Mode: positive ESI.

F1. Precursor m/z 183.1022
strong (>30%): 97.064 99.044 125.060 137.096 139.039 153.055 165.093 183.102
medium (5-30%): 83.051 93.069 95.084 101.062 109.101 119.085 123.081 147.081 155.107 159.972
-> Ion C10H15O3+, likely [M+H]+ of C10H14O3; structure open. This scan alone may not settle the call. Confidence 0.89. Retention 162 s.
Peak formulas, by exact mass: 99.044: C5H7O2+ (C5H8O lost); 109.101: C8H13+ (C2H2O3 lost); 119.085: C9H11+ (CH2O2 + H2O lost); 123.081: C8H11O+ (C2H4O2 lost); 125.060: C7H9O2+ (C3H6O lost); 137.096: C9H13O+ (CH2O2 lost); 139.039: C7H7O3+ (C3H8 lost); 147.081: C10H11O+ (2 H2O lost); 153.055: C8H9O3+ (C2H6 lost); 155.107: C9H15O2+ (CO lost); 183.102: C10H15O3+ (precursor)

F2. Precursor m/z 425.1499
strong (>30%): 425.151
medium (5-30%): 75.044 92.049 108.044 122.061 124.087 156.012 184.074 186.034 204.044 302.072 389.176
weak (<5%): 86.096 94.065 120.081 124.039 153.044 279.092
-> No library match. No confident formula. Neutral losses: C6H10O4 to 279.092. Small ions: 124.087 C6H10N3+, 120.081 C8H10N+, 94.065 C6H8N+, 92.049 C6H6N+, 86.096 C5H12N+, 75.044 C3H7O2+. Retention 164 s.

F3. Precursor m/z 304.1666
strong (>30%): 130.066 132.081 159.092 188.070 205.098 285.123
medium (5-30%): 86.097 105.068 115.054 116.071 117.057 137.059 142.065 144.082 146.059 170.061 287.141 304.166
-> [M+H]+ of C16H21N3O3; a weak lead is tryptophylvaline, CC(C)C(NC(=O)C(N)Cc1c[nH]c2ccccc12)C(=O)O or something close to it. Class: Carboxylic acids and derivatives. Confidence 0.54. Retention 164 s.
Ranked candidates for C16H21N3O3 [M+H]+: tryptophylvaline, CC(C)C(NC(=O)C(N)Cc1c[nH]c2ccccc12)C(=O)O: 54%; Val-trp, CC(C)C(N)C(=O)NC(Cc1c[nH]c2ccccc12)C(=O)O: 11%; none of these: 35%
Peak formulas, by exact mass: 86.097: C5H12N+; 115.054: C9H7+; 116.071: C5H10NO2+; 117.057: C8H7N+•; 130.066: C9H8N+; 132.081: C9H10N+; 137.059: C8H9O2+; 142.065: C10H8N+; 159.092: C10H11N2+; 170.061: C11H8NO+; 188.070: C11H10NO2+; 205.098: C11H13N2O2+ (C5H9NO lost); 304.166: C16H22N3O3+ (precursor)

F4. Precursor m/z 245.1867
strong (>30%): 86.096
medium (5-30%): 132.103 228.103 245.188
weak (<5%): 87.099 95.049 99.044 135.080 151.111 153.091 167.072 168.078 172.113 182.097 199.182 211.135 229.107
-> [M+H]+ of C12H24N2O3; a weak lead is Leucylleucine, CC(C)CC(N)C(=O)NC(CC(C)C)C(=O)O or something close to it. Class: Carboxylic acids and derivatives. Confidence 0.52. Retention 164 s.
Ranked candidates for C12H24N2O3 [M+H]+: Leucylleucine, CC(C)CC(N)C(=O)NC(CC(C)C)C(=O)O: 52%; H-Leu-Ile-OH, CCC(C)C(NC(=O)C(N)CC(C)C)C(=O)O: 5%; H-Ile-Leu-OH, CCC(C)C(N)C(=O)NC(CC(C)C)C(=O)O: 4%; Isoleucylisoleucine, CCC(C)C(N)C(=O)NC(C(=O)O)C(C)CC: 3%; none of these: 36%
Peak formulas, by exact mass: 86.096: C5H12N+; 132.103: C6H14NO2+; 245.188: C12H25N2O3+ (precursor)

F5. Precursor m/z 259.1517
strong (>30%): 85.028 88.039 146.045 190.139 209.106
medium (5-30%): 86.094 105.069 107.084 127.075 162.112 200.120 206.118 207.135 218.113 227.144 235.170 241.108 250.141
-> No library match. No confident formula. Retention 165 s.

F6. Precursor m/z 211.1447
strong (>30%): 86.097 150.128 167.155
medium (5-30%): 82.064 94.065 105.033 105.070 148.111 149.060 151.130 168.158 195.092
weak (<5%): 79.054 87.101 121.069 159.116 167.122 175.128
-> Ion C11H19N2O2+, likely [M+H]+ of C11H18N2O2; structure open. Confidence 0.85. Retention 167 s.
Peak formulas, by exact mass: 82.064: C5H8N+; 86.097: C5H12N+; 94.065: C6H8N+; 105.033: C7H5O+; 105.070: C8H9+; 150.128: C10H16N+ (CH3NO2 lost); 167.155: C10H19N2+ (CO2 lost)

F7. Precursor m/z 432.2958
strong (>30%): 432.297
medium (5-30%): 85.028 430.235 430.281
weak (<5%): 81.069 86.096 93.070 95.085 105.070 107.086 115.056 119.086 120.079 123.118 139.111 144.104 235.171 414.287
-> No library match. No confident formula. Small ions: 119.086 C9H11+, 107.086 C8H11+, 105.070 C8H9+, 95.085 C7H11+, 93.070 C7H9+, 86.096 C5H12N+. Retention 167 s.

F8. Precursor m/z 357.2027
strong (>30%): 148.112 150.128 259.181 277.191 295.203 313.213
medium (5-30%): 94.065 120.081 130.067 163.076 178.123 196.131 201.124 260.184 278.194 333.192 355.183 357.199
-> Best ion formula, uncertain: C17H29N2O6+. Confidence 0.59. Retention 169 s.
Peak formulas, by exact mass: 94.065: C6H8N+; 120.081: C8H10N+; 148.112: C10H14N+; 150.128: C10H16N+; 163.076: C10H11O2+; 178.123: C11H16NO+; 201.124: C9H17N2O3+; 259.181: C16H23N2O+ (CH6O5 lost); 277.191: C16H25N2O2+ (CH4O4 lost); 313.213: C16H29N2O4+ (CO2 lost); 357.199: C17H29N2O6+ (precursor)

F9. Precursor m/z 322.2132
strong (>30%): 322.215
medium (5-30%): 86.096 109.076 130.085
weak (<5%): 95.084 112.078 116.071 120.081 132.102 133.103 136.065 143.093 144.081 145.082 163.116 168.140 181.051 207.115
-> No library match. No confident formula. Small ions: 144.081 C10H10N+, 120.081 C8H10N+, 116.071 C5H10NO2+, 109.076 C6H9N2+, 86.096 C5H12N+. Retention 170 s.

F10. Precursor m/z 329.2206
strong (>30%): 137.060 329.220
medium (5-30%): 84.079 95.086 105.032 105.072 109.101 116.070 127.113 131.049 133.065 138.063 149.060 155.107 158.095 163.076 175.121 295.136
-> Ion C15H29N4O4+, likely [M+H]+ of C15H28N4O4; structure open. Class: Carboxylic acids and derivatives. Confidence 0.84. Retention 171 s.
Peak formulas, by exact mass: 95.086: C7H11+; 105.032: C5H3N3+•; 109.101: C8H13+; 116.070: C5H10NO2+; 131.049: C9H7O+; 133.065: C9H9O+; 137.060: C8H9O2+; 149.060: C9H9O2+; 155.107: C9H15O2+; 163.076: C10H11O2+; 329.220: C15H29N4O4+ (precursor)

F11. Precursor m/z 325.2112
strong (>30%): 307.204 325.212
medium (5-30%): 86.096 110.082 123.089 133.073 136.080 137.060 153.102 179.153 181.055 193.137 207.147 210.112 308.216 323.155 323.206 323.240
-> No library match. No confident formula. Neutral losses: C6H10O4 to 179.153. Small ions: 86.096 C5H12N+. Retention 172 s.

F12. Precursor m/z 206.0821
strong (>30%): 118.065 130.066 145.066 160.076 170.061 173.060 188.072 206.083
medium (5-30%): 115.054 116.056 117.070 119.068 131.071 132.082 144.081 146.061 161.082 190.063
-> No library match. No confident formula. Neutral losses: H2O to 188.072, 2 H2O to 170.061, CH2O2 to 160.076, C2H4O2 to 146.061. Small ions: 144.081 C10H10N+, 130.066 C9H8N+, 118.065 C8H8N+, 117.070 C9H9+, 115.054 C9H7+. Retention 173 s.

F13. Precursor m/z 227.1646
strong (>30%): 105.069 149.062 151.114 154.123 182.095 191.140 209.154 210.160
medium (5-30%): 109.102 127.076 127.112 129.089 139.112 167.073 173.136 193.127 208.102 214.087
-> The ion is C13H23O3+. Retention 173 s.

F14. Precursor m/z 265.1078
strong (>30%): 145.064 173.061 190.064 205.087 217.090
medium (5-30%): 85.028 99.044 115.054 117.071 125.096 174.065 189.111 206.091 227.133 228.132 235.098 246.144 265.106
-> The ion is C14H17O5+. Retention 174 s.

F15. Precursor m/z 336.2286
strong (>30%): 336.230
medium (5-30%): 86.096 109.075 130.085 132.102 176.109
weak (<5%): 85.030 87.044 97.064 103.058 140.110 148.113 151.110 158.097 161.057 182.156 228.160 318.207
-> Best ion formula, uncertain: C18H30N3O3+. Confidence 0.59. Retention 175 s.
Peak formulas, by exact mass: 86.096: C5H12N+; 87.044: C4H7O2+; 109.075: C6H9N2+; 132.102: C6H14NO2+; 158.097: C11H12N+; 228.160: C12H22NO3+; 336.230: C18H30N3O3+ (precursor)

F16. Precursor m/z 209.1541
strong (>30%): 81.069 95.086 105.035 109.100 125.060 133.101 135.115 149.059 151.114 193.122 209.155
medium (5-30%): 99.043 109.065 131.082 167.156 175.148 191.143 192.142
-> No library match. No confident formula. Neutral losses: H2O to 191.143. Small ions: 133.101 C10H13+, 125.060 C7H9O2+, 109.065 C7H9O+, 95.086 C7H11+. Retention 175 s.

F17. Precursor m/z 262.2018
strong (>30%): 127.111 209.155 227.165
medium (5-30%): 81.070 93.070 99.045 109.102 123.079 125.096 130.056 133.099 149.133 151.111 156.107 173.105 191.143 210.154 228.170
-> Ion C13H28NO4+, likely [M+NH4]+ of C13H24O4; structure open. Confidence 0.94. Retention 176 s.
Ranked candidates for C13H24O4 [M+NH4]+: CC(=O)CCC(O)C1(C)CCC(C(C)(C)O)O1: 10%; none of these: 90%
Peak formulas, by exact mass: 81.070: C6H9+; 93.070: C7H9+; 99.045: C5H7O2+; 109.102: C8H13+; 125.096: C8H13O+; 127.111: C8H15O+; 149.133: C11H17+; 151.111: C10H15O+; 191.143: C13H19O+ (H9NO3 lost); 227.165: C13H23O3+ (H2O + NH3 lost)

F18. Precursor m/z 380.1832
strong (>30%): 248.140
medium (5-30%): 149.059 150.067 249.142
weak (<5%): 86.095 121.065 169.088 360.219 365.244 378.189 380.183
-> [M+H]+ of C18H25N3O6, probably CCCCCC(=O)Cc1cnc2ccn(C3OC(CO)C(O)C3O)c(=O)n12. Class: Pyrimidine nucleosides. Confidence 0.74. Retention 177 s.
Ranked candidates for C18H25N3O6 [M+H]+: CCCCCC(=O)Cc1cnc2ccn(C3OC(CO)C(O)C3O)c(=O)n12: 74%; none of these: 26%
Peak formulas, by exact mass: 150.067: C7H8N3O+; 248.140: C13H18N3O2+ from *n1ccc2ncc(CC(=O)CCCCC)n2c1=O; 380.183: C18H26N3O6+ (precursor)

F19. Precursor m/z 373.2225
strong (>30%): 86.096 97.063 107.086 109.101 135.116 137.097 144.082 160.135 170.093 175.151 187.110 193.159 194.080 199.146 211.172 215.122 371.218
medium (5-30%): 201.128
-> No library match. No confident formula. Neutral losses: C6H12O6 to 193.159. Small ions: 135.116 C10H15+, 86.096 C5H12N+. Retention 177 s.

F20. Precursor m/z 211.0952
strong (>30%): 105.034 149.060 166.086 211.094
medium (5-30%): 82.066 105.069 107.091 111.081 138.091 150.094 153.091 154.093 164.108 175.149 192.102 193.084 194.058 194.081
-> Best ion formula, uncertain: C9H16NaO4+. This scan alone may not settle the call. Retention 179 s.

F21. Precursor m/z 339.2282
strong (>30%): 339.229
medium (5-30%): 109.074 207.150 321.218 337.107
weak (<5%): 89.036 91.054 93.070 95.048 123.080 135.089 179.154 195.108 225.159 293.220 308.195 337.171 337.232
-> Best ion formula, uncertain: C18H31N2O4+. Confidence 0.57. Retention 179 s.
Peak formulas, by exact mass: 91.054: C7H7+; 93.070: C7H9+; 123.080: C8H11O+; 179.154: C11H19N2+; 207.150: C12H19N2O+; 225.159: C12H21N2O2+; 321.218: C18H29N2O3+ (H2O lost); 339.229: C18H31N2O4+ (precursor)

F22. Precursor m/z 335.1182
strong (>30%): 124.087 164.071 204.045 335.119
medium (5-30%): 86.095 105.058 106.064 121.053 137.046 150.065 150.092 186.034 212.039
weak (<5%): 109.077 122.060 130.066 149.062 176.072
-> Ion C15H19N4O3S+, likely [M+H]+ of C15H18N4O3S; structure open. Class: Benzene and substituted derivatives. Confidence 0.77. Retention 180 s.
Peak formulas, by exact mass: 105.058: C7H7N+•; 106.064: C7H8N+; 109.077: C6H9N2+; 122.060: C7H8NO+; 124.087: C6H10N3+; 137.046: C5H5N4O+; 150.065: C7H8N3O+; 150.092: C9H12NO+; 164.071: C9H10NO2+; 176.072: C10H10NO2+; 335.119: C15H19N4O3S+ (precursor)

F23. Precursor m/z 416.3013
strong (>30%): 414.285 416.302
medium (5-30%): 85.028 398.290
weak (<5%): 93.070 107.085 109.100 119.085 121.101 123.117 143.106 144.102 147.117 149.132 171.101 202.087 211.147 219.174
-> Best ion formula, uncertain: C22H42NO6+. Retention 180 s.

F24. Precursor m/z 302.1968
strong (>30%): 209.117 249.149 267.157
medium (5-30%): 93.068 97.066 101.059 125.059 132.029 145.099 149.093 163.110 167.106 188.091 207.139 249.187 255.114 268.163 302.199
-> The ion is C15H28NO5+. Retention 181 s.

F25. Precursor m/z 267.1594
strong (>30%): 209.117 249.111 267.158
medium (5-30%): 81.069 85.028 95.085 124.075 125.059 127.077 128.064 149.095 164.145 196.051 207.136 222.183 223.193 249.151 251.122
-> Ion C15H23O4+, likely [M+H]+ of C15H22O4; structure open. Retention 182 s.

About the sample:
Source: Homo sapiens
Acquired on: maXis
Preparation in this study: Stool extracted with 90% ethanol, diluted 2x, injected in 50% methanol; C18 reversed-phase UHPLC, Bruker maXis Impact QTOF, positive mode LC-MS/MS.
Extract: 90% ethanol
Cesarean delivery: No
Treatment: antibiotic use: <1 month
Clinical group: rotavirus vaccine non-responder
Material: stool
Title: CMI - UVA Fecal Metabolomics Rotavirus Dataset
Tags: CMI, GNPS, Fecal, Metabolomics
